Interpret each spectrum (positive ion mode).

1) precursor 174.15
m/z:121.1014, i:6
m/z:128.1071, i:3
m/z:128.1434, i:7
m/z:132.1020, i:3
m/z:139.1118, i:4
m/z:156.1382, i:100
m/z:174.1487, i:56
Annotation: By mass alone: 156.1382 C9H18NO+, 128.1434 C8H18N+. It comes off at 0.9 min.

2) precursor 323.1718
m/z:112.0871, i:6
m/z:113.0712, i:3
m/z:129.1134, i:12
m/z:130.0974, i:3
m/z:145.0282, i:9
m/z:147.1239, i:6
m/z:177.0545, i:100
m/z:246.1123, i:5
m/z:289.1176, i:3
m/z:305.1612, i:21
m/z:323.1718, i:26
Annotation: By mass alone: 147.1239 C5H15N4O+, 129.1134 C5H13N4+. It comes off at 1.0 min.

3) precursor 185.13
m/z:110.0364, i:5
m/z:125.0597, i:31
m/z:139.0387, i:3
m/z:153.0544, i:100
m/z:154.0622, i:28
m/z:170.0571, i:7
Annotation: By mass alone: 125.0597 C7H9O2+. It comes off at 1.0 min.

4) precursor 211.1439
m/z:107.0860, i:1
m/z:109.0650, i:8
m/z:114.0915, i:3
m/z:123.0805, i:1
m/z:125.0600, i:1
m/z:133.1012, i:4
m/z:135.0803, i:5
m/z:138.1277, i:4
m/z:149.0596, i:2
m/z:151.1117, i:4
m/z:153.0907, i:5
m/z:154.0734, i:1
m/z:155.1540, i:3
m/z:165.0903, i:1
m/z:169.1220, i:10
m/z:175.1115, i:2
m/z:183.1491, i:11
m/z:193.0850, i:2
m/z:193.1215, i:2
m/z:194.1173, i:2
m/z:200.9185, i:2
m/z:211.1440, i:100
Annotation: By mass alone: 155.1540 C9H19N2+, 151.1117 C10H15O+, 138.1277 C9H16N+, 135.0803 C9H11O+, 133.1012 C10H13+, 125.0600 C7H9O2+, 123.0805 C8H11O+, 114.0915 C6H12NO+, 109.0650 C7H9O+, 107.0860 C8H11+. It comes off at 1.1 min.

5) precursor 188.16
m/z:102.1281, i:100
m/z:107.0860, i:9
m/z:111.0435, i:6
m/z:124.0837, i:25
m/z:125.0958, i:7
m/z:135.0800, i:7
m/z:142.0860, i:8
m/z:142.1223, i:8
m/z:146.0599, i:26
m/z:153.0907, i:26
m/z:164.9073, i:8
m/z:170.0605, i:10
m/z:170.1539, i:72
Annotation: No confident match or formula. It comes off at 1.4 min.

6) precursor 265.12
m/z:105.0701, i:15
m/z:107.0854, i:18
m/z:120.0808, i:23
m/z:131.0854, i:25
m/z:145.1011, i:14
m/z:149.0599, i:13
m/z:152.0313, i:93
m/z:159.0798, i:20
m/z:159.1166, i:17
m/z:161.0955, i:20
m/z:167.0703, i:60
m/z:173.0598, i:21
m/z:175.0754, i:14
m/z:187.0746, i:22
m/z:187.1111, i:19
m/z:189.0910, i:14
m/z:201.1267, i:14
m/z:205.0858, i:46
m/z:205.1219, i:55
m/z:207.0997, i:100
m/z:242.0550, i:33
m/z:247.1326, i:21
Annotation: By mass alone: 159.1166 C12H15+, 145.1011 C11H13+, 131.0854 C10H11+, 120.0808 C8H10N+, 107.0854 C8H11+, 105.0701 C8H9+. Possible markers: 120.0808 (phenylalanine immonium). It comes off at 1.5 min.

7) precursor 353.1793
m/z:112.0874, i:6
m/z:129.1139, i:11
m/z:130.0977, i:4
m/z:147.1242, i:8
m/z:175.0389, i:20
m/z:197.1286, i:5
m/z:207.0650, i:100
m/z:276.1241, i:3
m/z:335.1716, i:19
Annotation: By mass alone: 147.1242 C5H15N4O+. It comes off at 1.6 min.

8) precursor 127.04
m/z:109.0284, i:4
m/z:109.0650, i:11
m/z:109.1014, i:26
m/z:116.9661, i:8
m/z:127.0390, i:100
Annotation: By mass alone: 109.0284 C6H5O2+. It comes off at 1.8 min.

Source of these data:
The study covers: Homo sapiens, Felis catus
Instrument: qExactive
Method: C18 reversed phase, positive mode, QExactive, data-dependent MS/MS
Extract: 70% methanol swab extract
Dataset: Fermentation Festival Samples GNPS
Accession: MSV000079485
